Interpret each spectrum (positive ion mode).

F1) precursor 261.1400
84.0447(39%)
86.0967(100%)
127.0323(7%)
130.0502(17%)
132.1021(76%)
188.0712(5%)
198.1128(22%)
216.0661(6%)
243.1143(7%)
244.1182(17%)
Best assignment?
By mass alone: 132.1021 C6H14NO2+, 86.0967 C5H12N+, 84.0447 C4H6NO+. Commonly read as 86.0967 (leucine or isoleucine immonium), 84.0447 (glutamate or glutamine fragment), though other structures fit. Retention 2.6 min.

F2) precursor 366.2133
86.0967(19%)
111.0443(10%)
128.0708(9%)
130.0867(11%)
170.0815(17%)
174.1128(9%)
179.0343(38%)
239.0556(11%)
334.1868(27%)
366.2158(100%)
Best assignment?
Neutral losses: CH4O to 334.1868. By mass alone: 174.1128 C8H16NO3+, 130.0867 C6H12NO2+, 128.0708 C6H10NO2+, 111.0443 C6H7O2+, 86.0967 C5H12N+. Commonly read as 86.0967 (leucine or isoleucine immonium), though other structures fit. Retention 2.2 min.

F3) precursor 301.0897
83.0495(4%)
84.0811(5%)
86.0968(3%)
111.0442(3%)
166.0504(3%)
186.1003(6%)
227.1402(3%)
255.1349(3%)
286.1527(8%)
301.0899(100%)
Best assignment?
By mass alone: 111.0442 C6H7O2+, 86.0968 C5H12N+, 84.0811 C5H10N+, 83.0495 C5H7O+. Commonly read as 86.0968 (leucine or isoleucine immonium), 84.0811 (lysine or pipecolate immonium), though other structures fit. Retention 2.3 min.

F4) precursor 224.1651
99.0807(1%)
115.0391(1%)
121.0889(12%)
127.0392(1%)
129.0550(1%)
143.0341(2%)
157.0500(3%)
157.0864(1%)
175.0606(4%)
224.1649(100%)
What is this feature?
Ion formula probably C13H22NO2+. A better scan would help confirm this. Retention 1.9 min.

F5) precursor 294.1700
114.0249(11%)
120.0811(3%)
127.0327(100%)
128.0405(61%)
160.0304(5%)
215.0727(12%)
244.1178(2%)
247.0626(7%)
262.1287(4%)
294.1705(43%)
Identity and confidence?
Composition C16H24NO4+; not identified further. A better scan would help confirm this. Much of the strong signal is not assigned to this ion. Retention 2.5 min.

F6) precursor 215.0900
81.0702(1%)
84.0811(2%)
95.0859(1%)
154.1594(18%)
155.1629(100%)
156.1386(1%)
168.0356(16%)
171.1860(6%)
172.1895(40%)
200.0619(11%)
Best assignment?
No confident match or formula. Retention 2.5 min.

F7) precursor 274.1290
84.0810(20%) "C5H10N+"
86.0967(4%)
101.0597(2%)
106.0653(7%) "C7H8N+"
129.1024(6%)
138.0916(100%) "C8H12NO+"
156.1023(22%) "C8H14NO2+"
257.1860(2%)
259.0027(4%)
274.1272(21%) "C12H20NO6+ (precursor)"
What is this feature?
Ion formula probably C12H20NO6+. A better scan would help confirm this. Retention 2.1 min.

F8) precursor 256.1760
84.0810(5%)
89.0599(100%) "C4H9O2+ from *CCOCCO"
107.0494(9%) "C7H7O+"
133.0862(63%) "C6H13O3+ from *CCOCCOCCO"
151.0969(6%) "C6H15O4+ from *OCCOCCOCCO"
177.1129(12%) "C8H17O4+ from *CCOCCOCCOCCO"
182.1177(10%)
196.0960(4%)
196.1334(6%)
239.1495(70%) "C10H23O6+"
Identity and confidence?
Likely pentaethylene glycol, OCCOCCOCCOCCOCCO (C10H22O6, [M+NH4]+). Likely class: Organooxygen compounds. Retention 2.5 min.
Possible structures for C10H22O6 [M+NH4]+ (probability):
- pentaethylene glycol, OCCOCCOCCOCCOCCO (89%)
- other (11%)

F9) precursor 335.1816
84.0447(6%) "C4H6NO+"
96.0445(4%) "C5H6NO+"
98.0603(5%) "C5H8NO+"
126.0552(16%) "C6H8NO2+"
138.0552(100%) "C7H8NO2+"
144.0658(19%) "C6H10NO3+"
168.0659(30%) "C8H10NO3+"
186.0765(30%) "C8H12NO4+"
290.1236(21%) "C12H20NO7+"
317.1499(5%)
Which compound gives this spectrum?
Ion formula probably C14H27N2O7+. Likely class: Organooxygen compounds. Retention 2.6 min.

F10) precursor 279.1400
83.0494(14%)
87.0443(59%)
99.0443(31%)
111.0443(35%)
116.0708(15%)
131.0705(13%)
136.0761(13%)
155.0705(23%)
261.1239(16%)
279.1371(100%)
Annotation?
By mass alone: 111.0443 C6H7O2+, 99.0443 C5H7O2+, 87.0443 C4H7O2+, 83.0494 C5H7O+. Retention 2.2 min.

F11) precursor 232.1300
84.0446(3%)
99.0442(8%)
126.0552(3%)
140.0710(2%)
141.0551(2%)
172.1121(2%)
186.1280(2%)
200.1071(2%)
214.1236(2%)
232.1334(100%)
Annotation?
Formula candidates: C9H18N3O4+ (76% of fragment height). By mass alone: 141.0551 C7H9O3+, 140.0710 C7H10NO2+, 126.0552 C6H8NO2+, 99.0442 C5H7O2+, 84.0446 C4H6NO+. Commonly read as 84.0446 (glutamate or glutamine fragment), though other structures fit. Retention 2.3 min.

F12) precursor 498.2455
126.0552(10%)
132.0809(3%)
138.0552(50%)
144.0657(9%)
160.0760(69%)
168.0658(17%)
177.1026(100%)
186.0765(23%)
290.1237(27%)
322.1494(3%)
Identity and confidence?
Formula candidates: C23H36N3O9+ (100% of fragment height). Top candidate: [M+H]+ of C23H35N3O9. Assuming C23H36N3O9+: assigned ions: 290.1237 C12H20NO7+, 186.0765 C8H12NO4+, 177.1026 C10H13N2O+, 168.0658 C8H10NO3+, 160.0760 C10H10NO+, 144.0657 C6H10NO3+, 138.0552 C7H8NO2+, 126.0552 C6H8NO2+. Retention 1.9 min.

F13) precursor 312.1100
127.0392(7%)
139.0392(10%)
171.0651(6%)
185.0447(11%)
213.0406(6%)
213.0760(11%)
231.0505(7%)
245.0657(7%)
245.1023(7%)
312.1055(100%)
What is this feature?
By mass alone: 139.0392 C7H7O3+, 127.0392 C6H7O3+. Retention 2.6 min.

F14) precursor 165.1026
91.0544(2%)
94.0653(24%) "C6H8N+ from *c1ccccc1N"
101.0598(5%)
106.0653(3%)
118.0653(25%) "C8H8N+"
120.0445(2%)
130.0654(22%) "C9H8N+"
136.0759(100%) "C8H10NO+"
148.0759(53%) "C9H10NO+"
165.1024(4%) "C9H13N2O+ (precursor)"
What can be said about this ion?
Likely Kynuramine, NCCC(=O)c1ccccc1N (C9H12N2O, [M+H]+). Likely class: Organooxygen compounds. Retention 2.0 min.
Possible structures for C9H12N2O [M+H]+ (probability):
- Kynuramine, NCCC(=O)c1ccccc1N (80%)
- other (20%)

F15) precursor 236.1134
117.0547(4%) "C5H9O3+"
126.0553(9%)
127.0400(4%) "C6H7O3+"
138.0554(7%)
159.0656(100%) "C7H11O4+"
172.1123(12%)
174.1275(5%)
190.1227(5%)
200.1075(32%)
218.1182(40%)
Annotation?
Likely triacetin, CC(=O)OCC(COC(C)=O)OC(C)=O (C9H14O6, [M+NH4]+). Retention 2.3 min.
Possible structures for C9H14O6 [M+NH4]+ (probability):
- triacetin, CC(=O)OCC(COC(C)=O)OC(C)=O (78%)
- 1,1-diacetyloxypropan-2-yl acetate, CC(=O)OC(C)C(OC(C)=O)OC(C)=O (4%)
- other (18%)

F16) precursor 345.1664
84.0810(7%) "C5H10N+"
111.0443(5%) "C6H7O2+"
129.1023(7%) "C6H13N2O+"
197.0923(19%) "C9H13N2O3+"
211.1082(26%) "C10H15N2O3+"
212.1161(10%) "C10H16N2O3+•"
238.0950(7%)
256.1057(20%) "C11H16N2O5+•"
271.1292(74%) "C12H19N2O5+"
345.1669(100%) "C15H25N2O7+ (precursor)"
Annotation?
Likely formula C15H24N2O7 ([M+H]+, ion C15H25N2O7+). Likely class: Carboxylic acids and derivatives. Retention 2.1 min.

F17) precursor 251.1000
84.0811(2%)
86.0967(2%)
88.0395(22%) "C3H6NO2+"
146.0603(100%) "C9H8NO+"
206.1181(2%)
215.0823(3%)
219.1135(2%)
233.0947(2%)
233.1296(3%)
251.1028(8%) "C12H15N2O4+ (precursor)"
Identity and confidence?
Likely formula C12H14N2O4 ([M+H]+, ion C12H15N2O4+). Retention 2.4 min.
Possible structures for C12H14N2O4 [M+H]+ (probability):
- 2-acetamido-4-(2-aminophenyl)-4-oxobutanoic acid, CC(=O)NC(CC(=O)c1ccccc1N)C(=O)O (13%)
- other (87%)

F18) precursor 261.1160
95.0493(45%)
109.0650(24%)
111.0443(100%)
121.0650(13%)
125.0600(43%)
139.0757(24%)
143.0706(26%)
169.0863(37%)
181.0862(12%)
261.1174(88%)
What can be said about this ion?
Formula candidates: C12H21O4S+ (89% of fragment height). Assuming C12H21O4S+: fragment formulas: 181.0862 C10H13O3+, 169.0863 C9H13O3+, 143.0706 C7H11O3+, 139.0757 C8H11O2+, 125.0600 C7H9O2+, 121.0650 C8H9O+, 111.0443 C6H7O2+, 109.0650 C7H9O+, 95.0493 C6H7O+. Retention 1.9 min.

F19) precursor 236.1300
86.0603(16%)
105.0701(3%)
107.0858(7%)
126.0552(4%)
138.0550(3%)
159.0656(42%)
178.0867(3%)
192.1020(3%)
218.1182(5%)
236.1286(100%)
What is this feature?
Likely formula C13H17NO3 ([M+H]+, ion C13H18NO3+). Retention 2.1 min.

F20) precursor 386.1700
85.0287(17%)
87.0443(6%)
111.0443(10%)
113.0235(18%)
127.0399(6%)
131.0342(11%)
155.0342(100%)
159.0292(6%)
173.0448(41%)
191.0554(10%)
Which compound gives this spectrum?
By mass alone: 173.0448 C7H9O5+, 159.0292 C6H7O5+, 155.0342 C7H7O4+, 131.0342 C5H7O4+, 113.0235 C5H5O3+, 111.0443 C6H7O2+, 87.0443 C4H7O2+, 85.0287 C4H5O2+. Retention 2.6 min.

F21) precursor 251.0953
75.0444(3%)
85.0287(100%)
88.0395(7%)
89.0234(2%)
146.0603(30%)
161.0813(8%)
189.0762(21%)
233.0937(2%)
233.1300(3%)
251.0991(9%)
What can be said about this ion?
Formula candidates: C10H19O5S+ (61% of fragment height). By mass alone: 161.0813 C7H13O4+, 85.0287 C4H5O2+. Retention 2.0 min.

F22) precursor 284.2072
84.0810(3%)
89.0599(63%) "C4H9O2+"
127.0865(3%)
133.0862(54%) "C6H13O3+"
151.0969(5%) "C6H15O4+"
155.0817(2%)
177.1125(9%)
195.1238(4%) "C8H19O5+"
239.1494(100%) "C10H23O6+"
267.1342(3%)
What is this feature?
Tentatively 3,6,9,12,15-Pentaoxaheptadecan-1-ol, CCOCCOCCOCCOCCOCCO (C12H26O6, [M+NH4]+). Likely class: Organooxygen compounds. Retention 2.3 min.
Possible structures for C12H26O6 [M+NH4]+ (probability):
- 3,6,9,12,15-Pentaoxaheptadecan-1-ol, CCOCCOCCOCCOCCOCCO (54%)
- other (46%)

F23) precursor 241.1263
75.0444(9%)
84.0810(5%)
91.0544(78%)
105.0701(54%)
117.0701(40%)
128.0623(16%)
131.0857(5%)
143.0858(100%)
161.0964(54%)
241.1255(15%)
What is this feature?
Formula candidates: C13H21O2S+ (88% of fragment height). Assuming C13H21O2S+: main product ions: 161.0964 C11H13O+, 143.0858 C11H11+, 131.0857 C10H11+, 117.0701 C9H9+, 105.0701 C8H9+, 91.0544 C7H7+, 75.0444 C3H7O2+. Retention 2.6 min.

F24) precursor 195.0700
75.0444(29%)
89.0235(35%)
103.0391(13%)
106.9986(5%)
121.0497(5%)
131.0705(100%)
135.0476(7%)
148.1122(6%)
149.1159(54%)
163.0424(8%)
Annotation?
By mass alone: 131.0705 C6H11O3+, 103.0391 C4H7O3+, 89.0235 C3H5O3+, 75.0444 C3H7O2+. Retention 2.1 min.

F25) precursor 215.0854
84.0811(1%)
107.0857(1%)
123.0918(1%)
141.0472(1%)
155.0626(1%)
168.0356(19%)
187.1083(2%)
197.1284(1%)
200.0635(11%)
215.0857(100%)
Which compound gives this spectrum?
By mass alone: 123.0918 C7H11N2+, 107.0857 C8H11+, 84.0811 C5H10N+. Retention 2.0 min.

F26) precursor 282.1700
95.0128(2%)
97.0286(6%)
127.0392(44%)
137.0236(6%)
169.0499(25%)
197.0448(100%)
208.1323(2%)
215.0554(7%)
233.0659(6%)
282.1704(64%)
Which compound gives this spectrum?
Composition C15H24NO4+; not identified further. Retention 2.6 min.

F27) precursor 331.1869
121.0650(57%) "C8H9O+"
164.0710(8%) "C9H10NO2+"
186.1003(9%)
206.0816(11%)
225.1240(11%) "C11H17N2O3+"
252.1109(21%) "C12H16N2O4+•"
253.1187(9%) "C12H17N2O4+"
257.1137(8%) "C11H17N2O5+"
284.1370(18%) "C13H20N2O5+•"
331.1877(100%) "C15H27N2O6+ (precursor)"
Which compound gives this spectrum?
Likely formula C15H26N2O6 ([M+H]+, ion C15H27N2O6+). A better scan would help confirm this. Retention 2.4 min.

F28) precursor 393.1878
96.0447(5%) "C5H6NO+"
98.0602(6%) "C5H8NO+"
104.0708(6%) "C4H10NO2+"
116.0709(14%) "C5H10NO2+"
126.0553(20%) "C6H8NO2+"
138.0553(100%) "C7H8NO2+"
144.0659(27%) "C6H10NO3+"
168.0660(25%) "C8H10NO3+"
176.0923(22%) "C7H14NO4+"
186.0765(12%) "C8H12NO4+"
Best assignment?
Likely formula C16H28N2O9 ([M+H]+, ion C16H29N2O9+). Retention 2.5 min.

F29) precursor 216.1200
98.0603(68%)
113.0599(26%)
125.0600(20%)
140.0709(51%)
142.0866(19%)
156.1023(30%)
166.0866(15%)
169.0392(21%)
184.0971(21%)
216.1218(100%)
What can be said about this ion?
By mass alone: 140.0709 C7H10NO2+. Retention 2.2 min.

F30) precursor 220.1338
85.0651(4%) "C5H9O+"
97.0651(1%) "C6H9O+"
113.0599(13%) "C6H9O2+"
136.0620(2%)
146.0966(1%) "C10H12N+"
160.1124(3%) "C11H14N+"
161.0634(10%)
170.0818(1%)
188.1077(2%) "C12H14NO+"
220.1340(100%) "C13H18NO2+ (precursor)"
What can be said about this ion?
Likely formula C13H17NO2 ([M+H]+, ion C13H18NO2+). Retention 2.3 min.
Possible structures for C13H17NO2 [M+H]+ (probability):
- N-benzyl-5-oxohexanamide, CC(=O)CCCC(=O)NCc1ccccc1 (10%)
- N-(4-methylphenyl)-5-oxohexanamide, CC(=O)CCCC(=O)Nc1ccc(C)cc1 (6%)
- other (84%)

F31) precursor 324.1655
84.0447(30%) "C4H6NO+"
84.0810(50%) "C5H10N+"
98.0239(53%) "C4H4NO2+"
98.0602(27%) "C5H8NO+"
116.0707(31%) "C5H10NO2+"
130.0499(27%) "C5H8NO3+"
192.1387(100%) "C12H18NO+"
292.1382(34%)
306.1366(38%)
307.1289(48%)
Identity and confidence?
Ion formula probably C13H26NO8+. Another ion of the same compound would help confirm this. Retention 2.3 min.

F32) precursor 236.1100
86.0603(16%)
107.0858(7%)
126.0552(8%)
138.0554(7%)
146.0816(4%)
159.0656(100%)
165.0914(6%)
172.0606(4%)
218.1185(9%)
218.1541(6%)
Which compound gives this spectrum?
By mass alone: 107.0858 C8H11+, 86.0603 C4H8NO+. Retention 2.0 min.

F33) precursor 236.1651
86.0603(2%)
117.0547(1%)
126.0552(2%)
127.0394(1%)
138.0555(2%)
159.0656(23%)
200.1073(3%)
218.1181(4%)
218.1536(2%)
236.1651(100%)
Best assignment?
Ion formula probably C14H22NO2+. Retention 2.3 min.

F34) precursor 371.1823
160.0760(18%) "C10H10NO+"
177.1026(27%) "C10H13N2O+"
211.1216(2%)
226.1079(2%) "C11H16NO4+"
239.1395(5%) "C12H19N2O3+"
251.1160(2%)
253.1551(29%) "C13H21N2O3+"
297.1444(2%) "C14H21N2O5+"
312.1679(8%) "C15H24N2O5+•"
371.1826(100%) "C17H27N2O7+ (precursor)"
Identity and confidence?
Ion formula probably C17H27N2O7+. A better scan would help confirm this. Retention 2.0 min.

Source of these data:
Source given for the study: environmental samples
Mass spectrometer: Q Exactive
Study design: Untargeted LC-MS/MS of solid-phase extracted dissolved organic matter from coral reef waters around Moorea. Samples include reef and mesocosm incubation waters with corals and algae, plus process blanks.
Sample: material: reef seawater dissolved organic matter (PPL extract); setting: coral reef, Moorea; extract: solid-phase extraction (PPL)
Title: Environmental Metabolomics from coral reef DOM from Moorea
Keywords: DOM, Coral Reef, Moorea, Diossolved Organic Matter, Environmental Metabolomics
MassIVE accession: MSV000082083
